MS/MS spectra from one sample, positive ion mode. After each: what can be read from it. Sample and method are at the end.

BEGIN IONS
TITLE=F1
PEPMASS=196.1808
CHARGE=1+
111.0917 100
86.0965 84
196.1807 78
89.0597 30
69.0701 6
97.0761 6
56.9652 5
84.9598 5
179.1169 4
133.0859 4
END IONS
Tentative composition C11H22N3+. Estimated probability 0.51. It comes off at 69 s.
Peak formulas, by exact mass: 69.0701 C5H9+ loss of C6H13N3; 86.0965 C5H12N+ loss of C6H10N2; 97.0761 C5H9N2+ loss of C6H13N; 111.0917 C6H11N2+ loss of C5H11N; 196.1807 precursor
Chance of each structure for C11H21N3 [M+H]+: di(piperidin-1-yl)methanimine, N=C(N1CCCCC1)N1CCCCC1, p=0.23; something else, p=0.77

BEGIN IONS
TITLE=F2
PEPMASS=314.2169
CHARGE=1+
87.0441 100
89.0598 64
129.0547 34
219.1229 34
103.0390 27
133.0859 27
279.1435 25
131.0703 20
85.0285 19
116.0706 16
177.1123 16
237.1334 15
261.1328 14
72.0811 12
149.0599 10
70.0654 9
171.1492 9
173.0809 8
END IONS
Tentative composition C13H32NO7+. Estimated probability 0.62. It comes off at 68 s.
Peak formulas, by exact mass: 85.0285 C4H5O2+; 87.0441 C4H7O2+; 89.0598 C4H9O2+; 103.0390 C4H7O3+; 129.0547 C6H9O3+ loss of C7H23NO4; 131.0703 C6H11O3+ loss of C7H21NO4; 149.0599 C9H9O2+ loss of C4H23NO5; 219.1229 C10H19O5+ loss of C3H13NO2; 237.1334 C10H21O6+ loss of C3H11NO

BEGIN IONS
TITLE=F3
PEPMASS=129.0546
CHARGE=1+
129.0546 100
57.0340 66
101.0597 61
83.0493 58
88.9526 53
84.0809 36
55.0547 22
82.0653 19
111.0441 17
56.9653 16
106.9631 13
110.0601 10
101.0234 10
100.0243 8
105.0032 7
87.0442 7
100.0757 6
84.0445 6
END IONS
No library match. No confident formula. Neutral losses: H2O to 111.0441, CO to 101.0597, CH2O2 to 83.0493, C2H2O3 to 55.0547. Low-mass fragments fit 111.0441 C6H7O2+, 101.0597 C5H9O2+, 101.0234 C4H5O3+, 87.0442 C4H7O2+, 84.0445 C4H6NO+, 83.0493 C5H7O+, 57.0340 C3H5O+, 55.0547 C4H7+. It comes off at 78 s.

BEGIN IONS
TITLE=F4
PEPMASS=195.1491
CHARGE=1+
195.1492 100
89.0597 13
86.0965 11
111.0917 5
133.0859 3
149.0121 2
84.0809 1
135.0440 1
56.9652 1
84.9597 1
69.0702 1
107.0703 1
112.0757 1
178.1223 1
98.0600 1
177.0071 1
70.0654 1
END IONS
Ion formula C11H19N2O+; adduct and structure open. This ion alone may not settle the call. It comes off at 70 s.

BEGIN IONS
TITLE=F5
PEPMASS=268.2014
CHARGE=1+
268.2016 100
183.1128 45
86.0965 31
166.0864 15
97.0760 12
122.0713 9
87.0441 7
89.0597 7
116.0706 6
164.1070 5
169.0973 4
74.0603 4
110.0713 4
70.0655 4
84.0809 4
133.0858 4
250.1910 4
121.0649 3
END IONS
C14H26N3O2+; most likely C14H22N2O2 as [M+NH4]+. No structure assigned. A better scan would help confirm this. Estimated probability 0.84. It comes off at 66 s.
Peak formulas, by exact mass: 70.0655 C4H8N+ loss of C10H18N2O2; 74.0603 C3H8NO+ loss of C11H18N2O; 84.0809 C5H10N+ loss of C9H16N2O2; 86.0965 C5H12N+ loss of C9H14N2O2; 87.0441 C4H7O2+ loss of C10H19N3; 97.0760 C5H9N2+ loss of C9H17NO2; 110.0713 C5H8N3+ loss of C9H18O2; 116.0706 C5H10NO2+ loss of C9H16N2; 121.0649 C8H9O+ loss of C6H17N3O; 122.0713 C6H8N3+ loss of C8H18O2; 164.1070 C10H14NO+ loss of C4H12N2O; 166.0864 C9H12NO2+ loss of C5H14N2; 169.0973 C8H13N2O2+ loss of C6H13N; 183.1128 C9H15N2O2+ loss of C5H11N; 250.1910 C14H24N3O+ loss of H2O; 268.2016 precursor
Chance of each structure for C14H22N2O2 [M+NH4]+: CC(=O)NCCCCCNCc1ccccc1O, p=0.24; something else, p=0.76

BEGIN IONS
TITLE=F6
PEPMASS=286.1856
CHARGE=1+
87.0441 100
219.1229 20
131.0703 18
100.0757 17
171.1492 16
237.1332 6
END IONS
Tentative composition C11H28NO7+. Estimated probability 0.71. It comes off at 68 s.
Peak formulas, by exact mass: 87.0441 C4H7O2+ loss of C7H21NO5; 131.0703 C6H11O3+ loss of C5H17NO4; 219.1229 C10H19O5+ loss of CH9NO2; 237.1332 C10H21O6+ loss of CH7NO
Chance of each structure for C11H24O7 [M+NH4]+: COC(O)COCCOCCOCCOCCO, p=0.15; something else, p=0.85

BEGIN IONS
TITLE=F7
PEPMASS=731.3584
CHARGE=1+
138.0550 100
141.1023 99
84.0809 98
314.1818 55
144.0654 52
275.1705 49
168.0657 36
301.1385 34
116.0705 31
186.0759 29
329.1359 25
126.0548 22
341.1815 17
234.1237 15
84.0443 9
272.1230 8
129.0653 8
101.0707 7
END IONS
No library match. No confident formula. Low-mass fragments fit 168.0657 C8H10NO3+, 144.0654 C6H10NO3+, 141.1023 C7H13N2O+, 138.0550 C7H8NO2+, 129.0653 C5H9N2O2+, 116.0705 C5H10NO2+, 101.0707 C4H9N2O+, 84.0809 C5H10N+, 84.0443 C4H6NO+. Often a marker: 84.0809 (lysine or pipecolate immonium); isomers are possible. It comes off at 72 s.

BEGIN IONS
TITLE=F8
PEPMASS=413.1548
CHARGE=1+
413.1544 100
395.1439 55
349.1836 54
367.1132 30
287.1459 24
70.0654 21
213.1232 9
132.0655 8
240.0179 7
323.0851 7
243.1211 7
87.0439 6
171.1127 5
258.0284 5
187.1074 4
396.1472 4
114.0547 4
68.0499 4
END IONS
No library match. No confident formula. Neutral losses: H2O to 395.1439, C2H6O to 367.1132. Low-mass fragments fit 132.0655 C5H10NO3+, 114.0547 C5H8NO2+, 87.0439 C4H7O2+, 70.0654 C4H8N+, 68.0499 C4H6N+. Often a marker: 70.0654 (proline immonium); isomers are possible. It comes off at 72 s.

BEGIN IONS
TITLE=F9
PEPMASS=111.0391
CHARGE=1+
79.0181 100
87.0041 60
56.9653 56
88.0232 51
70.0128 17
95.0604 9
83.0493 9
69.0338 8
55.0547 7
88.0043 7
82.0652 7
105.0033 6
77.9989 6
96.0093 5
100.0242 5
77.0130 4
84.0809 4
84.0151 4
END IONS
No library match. No confident formula. It comes off at 74 s.

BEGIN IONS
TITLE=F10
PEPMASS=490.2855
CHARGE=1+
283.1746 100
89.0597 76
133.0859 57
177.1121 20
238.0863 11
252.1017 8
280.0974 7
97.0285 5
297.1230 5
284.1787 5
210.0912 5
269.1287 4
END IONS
Tentative composition C20H44NO12+. This ion alone may not settle the call. Estimated probability 0.75. It comes off at 70 s.
Peak formulas, by exact mass: 89.0597 C4H9O2+; 97.0285 C5H5O2+; 177.1121 C8H17O4+; 210.0912 C14H12NO+; 238.0863 C15H12NO2+; 252.1017 C16H14NO2+; 283.1746 C12H27O7+

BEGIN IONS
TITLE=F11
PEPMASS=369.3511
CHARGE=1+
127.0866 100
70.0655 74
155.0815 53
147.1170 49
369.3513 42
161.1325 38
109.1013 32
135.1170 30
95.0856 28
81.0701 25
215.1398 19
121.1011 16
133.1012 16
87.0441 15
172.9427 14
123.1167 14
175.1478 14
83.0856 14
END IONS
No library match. No confident formula. Low-mass fragments fit 161.1325 C12H17+, 155.0815 C7H11N2O2+, 147.1170 C11H15+, 135.1170 C10H15+, 127.0866 C6H11N2O+, 123.1167 C9H15+, 121.1011 C9H13+, 109.1013 C8H13+, 95.0856 C7H11+, 87.0441 C4H7O2+, 83.0856 C6H11+, 81.0701 C6H9+, 70.0655 C4H8N+. Often a marker: 70.0655 (proline immonium); isomers are possible. It comes off at 68 s.

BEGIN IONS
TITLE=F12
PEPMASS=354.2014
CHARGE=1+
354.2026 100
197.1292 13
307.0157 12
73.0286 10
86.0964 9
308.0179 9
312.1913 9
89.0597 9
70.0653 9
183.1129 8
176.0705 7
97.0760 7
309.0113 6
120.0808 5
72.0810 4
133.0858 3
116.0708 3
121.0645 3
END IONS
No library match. No confident formula. Neutral losses: C2H2O to 312.1913. Low-mass fragments fit 120.0808 C8H10N+, 116.0708 C5H10NO2+, 97.0760 C5H9N2+, 89.0597 C4H9O2+, 86.0964 C5H12N+, 73.0286 C3H5O2+, 72.0810 C4H10N+, 70.0653 C4H8N+. Often a marker: 120.0808 (phenylalanine immonium), 89.0597 (polyethylene glycol unit), 86.0964 (leucine or isoleucine immonium); isomers are possible. It comes off at 69 s.

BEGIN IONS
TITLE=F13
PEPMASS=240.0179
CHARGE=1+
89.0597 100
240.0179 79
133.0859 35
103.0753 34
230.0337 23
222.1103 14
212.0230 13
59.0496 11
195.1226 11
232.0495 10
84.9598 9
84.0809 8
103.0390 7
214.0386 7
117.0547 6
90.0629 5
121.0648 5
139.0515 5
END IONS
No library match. No confident formula. Neutral losses: CO to 212.0230. Low-mass fragments fit 117.0547 C5H9O3+, 103.0390 C4H7O3+, 89.0597 C4H9O2+, 84.0809 C5H10N+, 59.0496 C3H7O+. Often a marker: 89.0597 (polyethylene glycol unit); isomers are possible. It comes off at 73 s.

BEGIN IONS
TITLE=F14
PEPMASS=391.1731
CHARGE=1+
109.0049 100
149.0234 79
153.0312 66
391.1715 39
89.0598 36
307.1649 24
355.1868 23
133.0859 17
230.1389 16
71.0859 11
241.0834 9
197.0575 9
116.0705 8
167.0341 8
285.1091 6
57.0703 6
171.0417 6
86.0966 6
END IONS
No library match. No confident formula. Low-mass fragments fit 116.0705 C5H10NO2+, 89.0598 C4H9O2+, 86.0966 C5H12N+, 71.0859 C5H11+, 57.0703 C4H9+. Often a marker: 89.0598 (polyethylene glycol unit); isomers are possible. It comes off at 71 s.

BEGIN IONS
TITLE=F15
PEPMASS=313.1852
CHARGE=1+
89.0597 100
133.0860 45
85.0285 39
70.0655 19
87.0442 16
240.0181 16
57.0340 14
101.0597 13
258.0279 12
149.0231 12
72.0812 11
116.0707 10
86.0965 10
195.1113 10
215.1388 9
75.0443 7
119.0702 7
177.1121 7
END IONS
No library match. No confident formula. Low-mass fragments fit 119.0702 C5H11O3+, 116.0707 C5H10NO2+, 101.0597 C5H9O2+, 89.0597 C4H9O2+, 87.0442 C4H7O2+, 86.0965 C5H12N+, 85.0285 C4H5O2+, 75.0443 C3H7O2+, 72.0812 C4H10N+, 70.0655 C4H8N+, 57.0340 C3H5O+. Often a marker: 89.0597 (polyethylene glycol unit), 70.0655 (proline immonium); isomers are possible. It comes off at 75 s.

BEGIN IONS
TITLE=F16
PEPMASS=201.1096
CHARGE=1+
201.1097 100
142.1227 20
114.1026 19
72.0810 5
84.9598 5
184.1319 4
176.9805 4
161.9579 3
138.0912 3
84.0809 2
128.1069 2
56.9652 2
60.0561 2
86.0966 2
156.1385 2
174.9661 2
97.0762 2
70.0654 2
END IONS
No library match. No confident formula. Low-mass fragments fit 97.0762 C5H9N2+, 84.0809 C5H10N+, 72.0810 C4H10N+, 70.0654 C4H8N+. It comes off at 70 s.

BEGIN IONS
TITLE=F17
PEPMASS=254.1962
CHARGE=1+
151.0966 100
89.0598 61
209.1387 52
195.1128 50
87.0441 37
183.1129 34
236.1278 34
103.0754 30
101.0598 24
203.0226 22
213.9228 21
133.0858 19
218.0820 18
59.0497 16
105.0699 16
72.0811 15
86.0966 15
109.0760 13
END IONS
C11H28NO5+; most likely C11H24O5 as [M+NH4]+. No structure assigned. A better scan would help confirm this. Estimated probability 0.78. It comes off at 72 s.
Peak formulas, by exact mass: 59.0497 C3H7O+ loss of C8H21NO4; 87.0441 C4H7O2+ loss of C7H21NO3; 89.0598 C4H9O2+ loss of C7H19NO3; 101.0598 C5H9O2+ loss of C6H19NO3; 103.0754 C5H11O2+ loss of C6H17NO3; 105.0699 C8H9+ loss of C3H19NO5; 151.0966 C6H15O4+ loss of C5H13NO; 209.1387 C9H21O5+ loss of C2H7N

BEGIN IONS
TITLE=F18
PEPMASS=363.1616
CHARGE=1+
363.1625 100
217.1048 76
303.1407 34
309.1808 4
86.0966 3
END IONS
C14H28NaO9+; most likely C14H28O9 as [M+Na]+. No structure assigned. Estimated probability 0.90. It comes off at 69 s.
Peak formulas, by exact mass: 217.1048 C8H18NaO5+ loss of C6H10O4; 303.1407 C12H24NaO7+ loss of C2H4O2; 363.1625 precursor
Chance of each structure for C14H28O9 [M+Na]+: CC1OC(OCCOCCOCCOCCO)C(O)C(O)C1O (in silico), p=0.14; something else, p=0.86

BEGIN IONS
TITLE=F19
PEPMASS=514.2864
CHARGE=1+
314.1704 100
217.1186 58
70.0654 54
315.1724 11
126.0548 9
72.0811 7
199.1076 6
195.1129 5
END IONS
C23H40N5O8+; most likely C23H39N5O8 as [M+H]+. No structure assigned. Likely class: Polypeptides. Estimated probability 0.78. It comes off at 71 s.
Peak formulas, by exact mass: 70.0654 C4H8N+; 72.0811 C4H10N+; 126.0548 C6H8NO2+; 195.1129 C10H15N2O2+; 199.1076 C9H15N2O3+; 217.1186 C9H17N2O4+; 314.1704 C14H24N3O5+

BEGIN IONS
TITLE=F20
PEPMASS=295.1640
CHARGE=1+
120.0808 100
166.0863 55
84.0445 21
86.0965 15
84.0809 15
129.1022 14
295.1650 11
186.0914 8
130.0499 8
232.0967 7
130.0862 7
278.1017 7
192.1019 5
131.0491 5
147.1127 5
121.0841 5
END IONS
C15H23N2O4+; most likely C15H22N2O4 as [M+H]+. No structure assigned. Estimated probability 0.76. It comes off at 77 s.
Peak formulas, by exact mass: 84.0445 C4H6NO+; 84.0809 C5H10N+; 86.0965 C5H12N+; 120.0808 C8H10N+ loss of C7H13NO4; 129.1022 C6H13N2O+ loss of C9H10O3; 130.0499 C5H8NO3+ loss of C10H15NO; 130.0862 C6H12NO2+ loss of C9H11NO2; 131.0491 C9H7O+ loss of C6H16N2O3; 147.1127 C6H15N2O2+ loss of C9H8O2; 166.0863 C9H12NO2+ loss of C6H11NO2; 186.0914 C12H12NO+ loss of C3H11NO3; 192.1019 C11H14NO2+ loss of C4H9NO2; 232.0967 C13H14NO3+ loss of C2H9NO; 295.1650 precursor
Chance of each structure for C15H22N2O4 [M+H]+: 2-(6-aminohexanoylamino)-3-(4-hydroxyphenyl)propanoic acid, NCCCCCC(=O)NC(Cc1ccc(O)cc1)C(=O)O, p=0.14; H-Leu-Tyr-OH, CC(C)CC(N)C(=O)NC(Cc1ccc(O)cc1)C(=O)O, p=0.13; Ile-Tyr, CCC(C)C(N)C(=O)NC(Cc1ccc(O)cc1)C(=O)O, p=0.04; something else, p=0.69

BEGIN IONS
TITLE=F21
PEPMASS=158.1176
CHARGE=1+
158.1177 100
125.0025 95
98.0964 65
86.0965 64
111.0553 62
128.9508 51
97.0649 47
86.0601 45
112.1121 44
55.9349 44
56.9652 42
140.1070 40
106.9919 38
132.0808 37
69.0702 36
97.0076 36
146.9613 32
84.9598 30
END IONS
C8H16NO2+; most likely C8H15NO2 as [M+H]+. No structure assigned. It comes off at 66 s.

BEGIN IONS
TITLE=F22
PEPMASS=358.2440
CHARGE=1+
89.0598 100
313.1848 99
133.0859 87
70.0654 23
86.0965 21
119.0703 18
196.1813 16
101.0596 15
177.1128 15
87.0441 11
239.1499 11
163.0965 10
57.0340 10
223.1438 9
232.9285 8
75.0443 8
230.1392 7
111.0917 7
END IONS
Tentative composition C15H36NO8+. A better scan would help confirm this. Estimated probability 0.71. It comes off at 75 s.
Peak formulas, by exact mass: 57.0340 C3H5O+; 75.0443 C3H7O2+; 87.0441 C4H7O2+; 89.0598 C4H9O2+; 101.0596 C5H9O2+; 119.0703 C5H11O3+; 163.0965 C7H15O4+ loss of C8H21NO4; 177.1128 C8H17O4+ loss of C7H19NO4; 239.1499 C10H23O6+ loss of C5H13NO2; 313.1848 C13H29O8+ loss of C2H7N

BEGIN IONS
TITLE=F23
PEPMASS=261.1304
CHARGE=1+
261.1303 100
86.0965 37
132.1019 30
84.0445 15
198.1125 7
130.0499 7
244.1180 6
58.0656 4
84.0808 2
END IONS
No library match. No confident formula. Low-mass fragments fit 132.1019 C6H14NO2+, 86.0965 C5H12N+, 84.0808 C5H10N+, 84.0445 C4H6NO+, 58.0656 C3H8N+. Often a marker: 86.0965 (leucine or isoleucine immonium), 84.0445 (glutamate or glutamine fragment); isomers are possible. It comes off at 67 s.

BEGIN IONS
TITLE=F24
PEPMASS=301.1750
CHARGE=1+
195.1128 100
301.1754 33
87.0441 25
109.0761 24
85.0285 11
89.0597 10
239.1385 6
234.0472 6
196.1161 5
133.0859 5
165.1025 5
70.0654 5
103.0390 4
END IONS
Tentative composition C14H25N2O5+. A better scan would help confirm this. Estimated probability 0.67. It comes off at 67 s.
Peak formulas, by exact mass: 70.0654 C4H8N+; 85.0285 C4H5O2+; 87.0441 C4H7O2+; 89.0597 C4H9O2+; 103.0390 C4H7O3+ loss of C10H18N2O2; 109.0761 C6H9N2+ loss of C8H16O5; 165.1025 C9H13N2O+ loss of C5H12O4; 195.1128 C10H15N2O2+ loss of C4H10O3; 239.1385 C12H19N2O3+ loss of C2H6O2; 301.1754 precursor

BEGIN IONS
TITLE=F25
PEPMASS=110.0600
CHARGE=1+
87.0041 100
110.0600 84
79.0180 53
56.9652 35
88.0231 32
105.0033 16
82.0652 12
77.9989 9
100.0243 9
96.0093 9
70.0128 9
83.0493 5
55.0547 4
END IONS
Tentative composition C6H8NO+. A better scan would help confirm this. Much of the strong signal is not assigned to this ion. It comes off at 72 s.

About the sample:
Sample origin: Homo sapiens
Instrument: Q Exactive
Study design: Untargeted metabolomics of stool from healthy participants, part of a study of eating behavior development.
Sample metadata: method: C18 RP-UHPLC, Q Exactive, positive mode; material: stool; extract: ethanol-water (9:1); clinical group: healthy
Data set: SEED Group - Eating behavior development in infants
